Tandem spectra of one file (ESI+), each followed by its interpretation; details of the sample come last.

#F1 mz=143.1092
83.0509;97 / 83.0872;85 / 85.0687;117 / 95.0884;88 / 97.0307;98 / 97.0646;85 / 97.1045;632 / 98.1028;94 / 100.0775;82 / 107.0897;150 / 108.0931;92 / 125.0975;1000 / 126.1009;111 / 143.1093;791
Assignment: Ion formula probably C8H15O2+. This scan alone may not settle the call. tR 161 s.

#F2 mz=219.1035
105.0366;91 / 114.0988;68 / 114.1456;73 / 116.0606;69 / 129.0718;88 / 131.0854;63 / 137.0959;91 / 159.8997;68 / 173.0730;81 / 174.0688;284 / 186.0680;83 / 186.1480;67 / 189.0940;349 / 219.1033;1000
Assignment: Ion formula probably C13H15O3+. tR 166 s.

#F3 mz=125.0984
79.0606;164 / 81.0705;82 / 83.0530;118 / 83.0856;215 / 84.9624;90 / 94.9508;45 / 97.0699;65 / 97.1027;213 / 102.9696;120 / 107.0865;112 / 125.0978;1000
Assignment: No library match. No confident formula. Neutral losses: CO to 97.1027. Fragments with one fitting formula: 97.1027 C7H13+. tR 161 s.

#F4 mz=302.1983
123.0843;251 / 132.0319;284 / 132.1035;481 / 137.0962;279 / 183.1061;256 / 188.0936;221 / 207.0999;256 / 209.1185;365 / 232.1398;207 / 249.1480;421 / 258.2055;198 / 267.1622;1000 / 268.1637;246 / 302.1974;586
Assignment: Peaks explained: 267.1622 C15H23O4+, 249.1480 C15H21O3+, 132.1035 C6H14NO2+. Ion formula probably C15H28NO5+. tR 182 s.

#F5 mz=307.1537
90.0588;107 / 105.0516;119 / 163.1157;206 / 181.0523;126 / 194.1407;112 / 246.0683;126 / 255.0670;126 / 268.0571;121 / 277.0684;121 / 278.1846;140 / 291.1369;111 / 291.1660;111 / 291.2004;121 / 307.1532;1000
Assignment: Ion formula probably C15H24NaO5+. This ion alone may not settle the call. tR 171 s.

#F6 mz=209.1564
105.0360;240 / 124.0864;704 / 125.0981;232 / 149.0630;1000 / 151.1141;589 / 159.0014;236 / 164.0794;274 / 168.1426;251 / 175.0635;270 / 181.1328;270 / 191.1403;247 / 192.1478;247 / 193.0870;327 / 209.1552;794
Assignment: Ion formula probably C13H21O2+. This scan alone may not settle the call. Some main peaks are unassigned, so the spectrum may be mixed. tR 177 s.

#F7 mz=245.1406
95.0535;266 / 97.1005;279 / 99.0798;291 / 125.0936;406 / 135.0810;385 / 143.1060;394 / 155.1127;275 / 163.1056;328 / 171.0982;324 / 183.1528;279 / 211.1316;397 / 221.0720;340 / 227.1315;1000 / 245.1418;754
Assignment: Ion formula probably C12H21O5+. This scan alone may not settle the call. Some main peaks are unassigned, so the spectrum may be mixed. tR 175 s.

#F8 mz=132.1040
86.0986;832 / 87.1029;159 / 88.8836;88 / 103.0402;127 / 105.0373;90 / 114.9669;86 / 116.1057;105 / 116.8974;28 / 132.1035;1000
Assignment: Tentatively Leucine, CC(C)CC(N)C(=O)O or a related isomer (C6H13NO2, [M+H]+). Likely class: Carboxylic acids and derivatives. This scan alone may not settle the call. (p = 0.53). tR 165 s.
Structure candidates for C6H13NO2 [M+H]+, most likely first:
  0.53 Leucine, CC(C)CC(N)C(=O)O
  0.06 Isoleucine, CCC(C)C(N)C(=O)O
  0.41 other

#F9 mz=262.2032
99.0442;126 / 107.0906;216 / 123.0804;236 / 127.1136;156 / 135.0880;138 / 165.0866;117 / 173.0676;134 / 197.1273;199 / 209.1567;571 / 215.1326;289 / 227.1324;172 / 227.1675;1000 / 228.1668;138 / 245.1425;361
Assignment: Main product ions: 227.1675 C13H23O3+, 209.1567 C13H21O2+, 127.1136 C8H15O+, 123.0804 C8H11O+. Ion formula probably C13H28NO4+. tR 175 s.

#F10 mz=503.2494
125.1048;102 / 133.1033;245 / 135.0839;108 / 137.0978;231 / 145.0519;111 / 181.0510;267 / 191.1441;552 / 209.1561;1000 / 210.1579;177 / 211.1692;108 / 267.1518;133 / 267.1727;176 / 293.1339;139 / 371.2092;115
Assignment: Fragments: 209.1561 C13H21O2+, 191.1441 C13H19O+, 181.0510 C9H9O4+, 133.1033 C10H13+. Ion formula probably C24H39O11+. (p = 0.67). tR 177 s.

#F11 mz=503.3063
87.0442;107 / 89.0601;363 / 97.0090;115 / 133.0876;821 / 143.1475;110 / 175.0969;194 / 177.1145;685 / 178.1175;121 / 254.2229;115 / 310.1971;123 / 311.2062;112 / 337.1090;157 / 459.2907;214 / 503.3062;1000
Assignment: Likely undecaethylene glycol, OCCOCCOCCOCCOCCOCCOCCOCCOCCOCCOCCO (C22H46O12, [M+H]+). Likely class: Organooxygen compounds. (p = 0.85). tR 166 s.
Structure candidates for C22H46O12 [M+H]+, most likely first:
  0.85 undecaethylene glycol, OCCOCCOCCOCCOCCOCCOCCOCCOCCOCCOCCO
  0.15 other

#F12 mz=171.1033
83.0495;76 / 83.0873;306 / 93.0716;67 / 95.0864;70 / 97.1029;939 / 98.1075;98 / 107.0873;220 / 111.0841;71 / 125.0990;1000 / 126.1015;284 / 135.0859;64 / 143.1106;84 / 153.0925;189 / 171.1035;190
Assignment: Composition C9H15O3+; not identified further. This scan alone may not settle the call. (p = 0.96). tR 184 s.
Structure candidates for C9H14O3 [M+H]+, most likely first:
  0.05 3-butyl-3-methyloxolane-2,5-dione, CCCCC1(C)CC(=O)OC1=O
  0.04 3,3,4,4-tetramethyloxane-2,6-dione, CC1(C)CC(=O)OC(=O)C1(C)C
  0.03 3-methyl-3-propyloxane-2,6-dione, CCCC1(C)CCC(=O)OC1=O
  0.88 other

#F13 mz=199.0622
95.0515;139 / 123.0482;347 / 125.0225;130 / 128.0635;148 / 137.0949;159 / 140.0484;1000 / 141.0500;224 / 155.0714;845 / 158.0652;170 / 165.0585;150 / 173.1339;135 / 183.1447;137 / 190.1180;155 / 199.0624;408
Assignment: Fragments: 155.0714 C8H11O3+, 95.0515 C6H7O+. [M+H]+ of C9H10O5; best candidate, uncertain: Syringic acid, COc1cc(C(=O)O)cc(OC)c1O. tR 172 s.

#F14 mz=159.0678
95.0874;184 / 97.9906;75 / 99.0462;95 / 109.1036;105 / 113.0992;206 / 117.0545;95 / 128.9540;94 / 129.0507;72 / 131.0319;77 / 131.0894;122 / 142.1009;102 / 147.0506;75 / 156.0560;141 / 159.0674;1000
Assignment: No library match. No confident formula. Neutral losses: C2H4O2 to 99.0462. Fragments with one fitting formula: 99.0462 C5H7O2+. tR 169 s.

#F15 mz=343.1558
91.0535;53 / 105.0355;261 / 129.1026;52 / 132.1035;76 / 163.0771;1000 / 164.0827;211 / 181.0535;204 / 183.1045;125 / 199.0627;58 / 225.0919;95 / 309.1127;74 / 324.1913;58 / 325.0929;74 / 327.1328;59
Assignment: Likely Di(propylene glycol) dibenzoate, CC(COCC(C)OC(=O)c1ccccc1)OC(=O)c1ccccc1 or a close isomer (C20H22O5, [M+H]+). (p = 0.74). tR 160 s.
Structure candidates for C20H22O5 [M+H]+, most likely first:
  0.43 Di(propylene glycol) dibenzoate, CC(COCC(C)OC(=O)c1ccccc1)OC(=O)c1ccccc1
  0.05 2-(2-benzoyloxypropoxy)propyl benzoate, CC(COC(=O)c1ccccc1)OCC(C)OC(=O)c1ccccc1
  0.52 other

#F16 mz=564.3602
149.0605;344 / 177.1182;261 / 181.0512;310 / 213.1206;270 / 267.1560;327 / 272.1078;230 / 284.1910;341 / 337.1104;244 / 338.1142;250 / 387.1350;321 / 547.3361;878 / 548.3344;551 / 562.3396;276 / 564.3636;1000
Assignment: Composition C24H54NO13+; not identified further. This scan alone may not settle the call. tR 175 s.

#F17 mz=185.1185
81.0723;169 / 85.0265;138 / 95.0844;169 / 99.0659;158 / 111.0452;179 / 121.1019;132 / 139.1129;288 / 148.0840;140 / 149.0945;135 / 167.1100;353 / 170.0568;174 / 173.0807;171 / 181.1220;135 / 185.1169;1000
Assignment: Composition C10H17O3+; not identified further. tR 175 s.

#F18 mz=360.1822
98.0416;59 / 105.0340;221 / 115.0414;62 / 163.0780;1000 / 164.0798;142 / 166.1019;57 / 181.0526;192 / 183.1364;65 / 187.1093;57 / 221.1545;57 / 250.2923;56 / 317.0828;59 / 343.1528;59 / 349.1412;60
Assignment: Ion formula probably C20H26NO5+. (p = 0.57). tR 167 s.

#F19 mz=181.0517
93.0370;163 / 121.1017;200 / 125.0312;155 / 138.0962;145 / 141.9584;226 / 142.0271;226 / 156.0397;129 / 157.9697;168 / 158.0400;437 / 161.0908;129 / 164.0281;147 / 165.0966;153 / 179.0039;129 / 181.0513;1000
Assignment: Ion formula probably C9H9O4+. This scan alone may not settle the call. Some main peaks are unassigned, so the spectrum may be mixed. tR 166 s.

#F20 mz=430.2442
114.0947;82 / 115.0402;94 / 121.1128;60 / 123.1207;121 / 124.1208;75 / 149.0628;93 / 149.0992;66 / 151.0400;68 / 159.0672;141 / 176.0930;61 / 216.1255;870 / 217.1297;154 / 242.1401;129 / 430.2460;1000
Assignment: [M+H]+ of C21H35NO8; best candidate, uncertain: COC(=O)CCC(=O)OCCN1C(C)(C)CC(OC(=O)CCC(=O)OC)CC1(C)C. This scan alone may not settle the call. (p = 0.62). tR 174 s.
Structure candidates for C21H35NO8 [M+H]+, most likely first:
  0.62 COC(=O)CCC(=O)OCCN1C(C)(C)CC(OC(=O)CCC(=O)OC)CC1(C)C
  0.38 other

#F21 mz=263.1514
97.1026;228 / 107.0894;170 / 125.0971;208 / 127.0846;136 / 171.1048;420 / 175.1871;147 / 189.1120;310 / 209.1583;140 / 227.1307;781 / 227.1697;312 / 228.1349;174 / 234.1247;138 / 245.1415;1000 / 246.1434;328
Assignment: Likely the lipid MG 9:1;O2 (C12H22O6, [M+H]+). Some main peaks are unassigned, so the spectrum may be mixed. tR 182 s.

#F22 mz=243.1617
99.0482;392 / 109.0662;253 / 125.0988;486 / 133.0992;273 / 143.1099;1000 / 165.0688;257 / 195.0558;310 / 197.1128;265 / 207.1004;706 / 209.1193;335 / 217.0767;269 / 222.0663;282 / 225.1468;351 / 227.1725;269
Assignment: Composition C13H23O4+; not identified further. This scan alone may not settle the call. Some main peaks are unassigned, so the spectrum may be mixed. tR 169 s.

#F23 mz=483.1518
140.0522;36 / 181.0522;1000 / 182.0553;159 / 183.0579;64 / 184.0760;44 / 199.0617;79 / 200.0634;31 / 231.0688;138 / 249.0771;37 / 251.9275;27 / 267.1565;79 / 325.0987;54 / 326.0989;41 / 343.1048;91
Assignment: Tentatively 4-Hydroxy-2-methoxyphenol 1-O-(6-O-syringoyl)glucoside, COc1cc(O)ccc1OC1OC(COC(=O)c2cc(OC)c(O)c(OC)c2)C(O)C(O)C1O or a related isomer (C22H26O12, [M+H]+). Likely class: Tannins. (p = 0.50). tR 171 s.
Structure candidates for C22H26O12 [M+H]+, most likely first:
  0.20 4-Hydroxy-2-methoxyphenol 1-O-(6-O-syringoyl)glucoside, COc1cc(O)ccc1OC1OC(COC(=O)c2cc(OC)c(O)c(OC)c2)C(O)C(O)C1O
  0.11 COc1cc(OC2OC(COC(=O)c3cc(OC)c(O)c(OC)c3)C(O)C(O)C2O)ccc1O
  0.69 other

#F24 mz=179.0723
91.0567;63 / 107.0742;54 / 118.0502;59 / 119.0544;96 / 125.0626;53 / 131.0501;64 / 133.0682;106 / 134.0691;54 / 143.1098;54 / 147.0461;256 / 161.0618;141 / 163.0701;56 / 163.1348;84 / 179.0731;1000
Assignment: Tentatively Coniferyl aldehyde, COc1cc(C=CC=O)ccc1O or a related isomer (C10H10O3, [M+H]+). tR 178 s.

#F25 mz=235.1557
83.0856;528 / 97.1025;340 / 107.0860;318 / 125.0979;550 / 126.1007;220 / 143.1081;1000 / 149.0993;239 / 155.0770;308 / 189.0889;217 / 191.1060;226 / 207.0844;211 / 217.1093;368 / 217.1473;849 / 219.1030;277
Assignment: Composition C11H23O5+; not identified further. This scan alone may not settle the call. tR 160 s.

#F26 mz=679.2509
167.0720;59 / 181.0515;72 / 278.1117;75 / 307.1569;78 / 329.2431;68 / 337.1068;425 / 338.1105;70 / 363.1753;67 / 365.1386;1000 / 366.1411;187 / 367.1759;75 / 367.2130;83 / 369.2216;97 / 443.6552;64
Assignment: Ion formula probably C35H35N8O5S+. (p = 0.57). tR 170 s.
Structure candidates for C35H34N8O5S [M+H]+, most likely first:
  0.29 [C-]#[N+]C(=Cc1cc2c(s1)-c1ccc(N(C)CCOC(=O)NCc3ccc(COc4nc(N)nc5nc[nH]c45)cc3)cc1C2(C)C)C(=O)OC
  0.12 COC(=O)C(C#N)=Cc1cc2c(s1)-c1ccc(N(C)CCOC(=O)NCc3ccc(COc4nc(N)nc5nc[nH]c45)cc3)cc1C2(C)C
  0.59 other

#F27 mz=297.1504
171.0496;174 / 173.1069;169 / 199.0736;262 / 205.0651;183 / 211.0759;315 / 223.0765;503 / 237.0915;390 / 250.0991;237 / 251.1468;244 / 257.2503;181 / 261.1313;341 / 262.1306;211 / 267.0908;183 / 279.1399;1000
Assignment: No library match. No confident formula. Neutral losses: H2O to 279.1399, 2 H2O to 261.1313, CH2O2 to 251.1468. tR 169 s.

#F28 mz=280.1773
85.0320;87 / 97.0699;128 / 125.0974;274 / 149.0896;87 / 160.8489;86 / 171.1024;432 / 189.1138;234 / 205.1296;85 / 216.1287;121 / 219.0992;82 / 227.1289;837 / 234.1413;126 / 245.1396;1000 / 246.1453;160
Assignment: A weak lead: MG 9:1;O2, C12H22O6, [M+NH4]+. (p = 0.57). tR 181 s.

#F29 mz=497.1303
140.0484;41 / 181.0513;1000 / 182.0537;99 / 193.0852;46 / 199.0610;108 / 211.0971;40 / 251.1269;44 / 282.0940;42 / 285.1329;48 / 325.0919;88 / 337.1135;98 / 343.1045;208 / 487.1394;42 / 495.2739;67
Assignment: Tentatively COc1cc(C(=O)OCC2OC(Oc3cc(C(=O)O)ccc3O)C(O)C(O)C2O)cc(OC)c1O or a related isomer (C22H24O13, [M+H]+). Likely class: Tannins. This scan alone may not settle the call. (p = 0.52). tR 178 s.

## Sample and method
Organism: Homo sapiens
Instrument: maXis
Preparation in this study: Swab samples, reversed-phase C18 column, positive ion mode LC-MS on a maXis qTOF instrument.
Study design: Skin and body-site metabolomes of human volunteers (surfers) sampled at several body sites. Each volunteer was swabbed at up to nine body sites, allowing comparison of metabolite profiles between body sites.
Method: C18 column, positive mode, maXis
Material: skin swab, head
Project: Surferbiome Morocco
